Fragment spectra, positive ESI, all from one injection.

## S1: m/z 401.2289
**very strong** 103.0752 [C5H11O2+]
**strong** 59.0492 [C3H7O+] 401.2288 [precursor]
**medium** 57.0700 [C4H9+] 101.0959 [C6H13O+] 383.2201 [C17H36O7P+ (loss of H2O)]
**weak** 55.0545 81.0698 83.0855 [C6H11+] 95.0854 107.0855 109.0649 109.1012 121.1010 125.0959 133.1014 147.0802 161.0958 165.9922 175.1113 177.0901 199.0730 [C6H16O5P+] 201.0520 337.2160 355.2263 365.2099 383.1845 383.2574
Which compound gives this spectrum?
Ion formula probably C17H38O8P+. RT 18.0 min.

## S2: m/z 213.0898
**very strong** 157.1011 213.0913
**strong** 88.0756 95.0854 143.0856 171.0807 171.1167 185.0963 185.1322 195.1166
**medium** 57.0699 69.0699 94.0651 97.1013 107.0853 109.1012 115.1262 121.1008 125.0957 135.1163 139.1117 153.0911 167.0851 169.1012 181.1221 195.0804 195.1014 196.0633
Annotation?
Mass differences fit NH3 to 196.0633, H2O to 195.0804, CO2 to 169.1012, CH2O2 to 167.0851. Low-mass fragments fit 169.1012 C13H13+, 157.1011 C12H13+, 143.0856 C11H11+, 139.1117 C9H15O+, 135.1163 C10H15+, 121.1008 C9H13+, 109.1012 C8H13+, 107.0853 C8H11+, 95.0854 C7H11+, 94.0651 C6H8N+, 88.0756 C4H10NO+, 69.0699 C5H9+, 57.0699 C4H9+. RT 18.1 min.

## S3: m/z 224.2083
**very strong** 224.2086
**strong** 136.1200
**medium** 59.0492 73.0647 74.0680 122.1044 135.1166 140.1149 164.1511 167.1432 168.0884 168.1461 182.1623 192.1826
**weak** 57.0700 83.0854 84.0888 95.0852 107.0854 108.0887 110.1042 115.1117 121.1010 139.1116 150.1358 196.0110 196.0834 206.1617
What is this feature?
Composition C15H27O+; not identified further. The selected precursor is its M+1 isotope peak. RT 18.5 min.

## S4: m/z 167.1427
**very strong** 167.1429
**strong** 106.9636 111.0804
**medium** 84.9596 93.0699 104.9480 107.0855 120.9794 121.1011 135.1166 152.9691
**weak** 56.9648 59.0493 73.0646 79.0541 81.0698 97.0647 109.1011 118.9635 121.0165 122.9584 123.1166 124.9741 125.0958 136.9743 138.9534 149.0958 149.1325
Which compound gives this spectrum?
Composition C11H19O+; not identified further. This ion alone may not settle the call. RT 18.5 min.

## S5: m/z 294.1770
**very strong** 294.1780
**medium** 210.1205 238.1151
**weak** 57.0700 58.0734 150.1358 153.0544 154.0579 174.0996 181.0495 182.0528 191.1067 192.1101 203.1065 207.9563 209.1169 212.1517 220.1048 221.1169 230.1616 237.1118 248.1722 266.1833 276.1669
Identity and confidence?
Mass differences fit C4H8 to 238.1151. Low-mass fragments fit 57.0700 C4H9+. RT 18.7 min.

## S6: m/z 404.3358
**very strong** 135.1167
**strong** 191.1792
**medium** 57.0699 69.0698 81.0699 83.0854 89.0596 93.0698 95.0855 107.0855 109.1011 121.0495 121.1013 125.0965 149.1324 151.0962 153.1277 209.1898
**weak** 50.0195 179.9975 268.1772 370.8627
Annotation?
Formula candidates: C22H46NO5+, score 0.76. If right, neutral C22H42O5, [M+NH4]+. Assuming C22H46NO5+: fragments: 209.1898 C14H25O+, 191.1792 C14H23+, 153.1277 C10H17O+, 151.0962 C6H15O4+, 149.1324 C11H17+, 135.1167 C10H15+, 125.0965 C8H13O+, 121.1013 C9H13+, 121.0495 C4H9O4+, 109.1011 C8H13+, 107.0855 C8H11+, 95.0855 C7H11+, 93.0698 C7H9+, 83.0854 C6H11+, 81.0699 C6H9+, 69.0698 C5H9+, 57.0699 C4H9+. RT 18.9 min.

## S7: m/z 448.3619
**very strong** 135.1167 [C10H15+]
**strong** 121.1011 [C9H13+] 191.1793 [C14H23+]
**medium** 57.0699 [C4H9+] 83.0855 [C6H11+] 93.0698 [C7H9+] 95.0856 [C7H11+] 103.0389 [C4H7O3+] 107.0855 [C8H11+] 109.1012 [C8H13+] 149.1324 [C11H17+] 153.1274 [C10H17O+] 209.1900 [C14H25O+] 312.1288
**weak** 55.0544 69.0699 [C5H9+] 81.0699 97.1012 101.0963 111.0803 119.0856 121.0494 [C4H9O4+] 123.1168 125.0960 [C8H13O+] 137.1325 142.9386 167.1429 311.1258
Best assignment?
Likely formula C24H46O6 ([M+NH4]+, ion C24H50NO6+). RT 19.0 min.

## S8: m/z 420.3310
**very strong** 135.1167 [C10H15+]
**strong** 121.1011 [C9H13+] 191.1793 [C14H23+]
**medium** 69.0699 [C5H9+] 83.0855 [C6H11+] 93.0699 [C7H9+] 95.0855 [C7H11+] 107.0702 [C4H11O3+] 107.0855 [C8H11+] 109.1012 [C8H13+] 149.1324 [C11H17+]
**weak** 55.0544 57.0700 [C4H9+] 81.0699 85.1011 89.0597 97.1012 119.0855 123.1168 125.0960 133.0858 137.1324 151.0964 [C6H15O4+] 153.1273 209.1898
What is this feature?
Likely formula C22H42O6 ([M+NH4]+, ion C22H46NO6+). RT 19.0 min.

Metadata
Instrument: Q Exactive HF
Preparation in this study: 1 L river water, solid-phase extraction on HLB disks, eluted with organic solvents, dried and resuspended in acetonitrile/water 10:90. LC-HRMS on Q Exactive HF, positive mode.
Setting: river, Luxembourg monitoring
Extract: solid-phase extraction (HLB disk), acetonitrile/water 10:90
Method: LC-HRMS Q Exactive HF, positive mode
Material: river surface water
Dataset: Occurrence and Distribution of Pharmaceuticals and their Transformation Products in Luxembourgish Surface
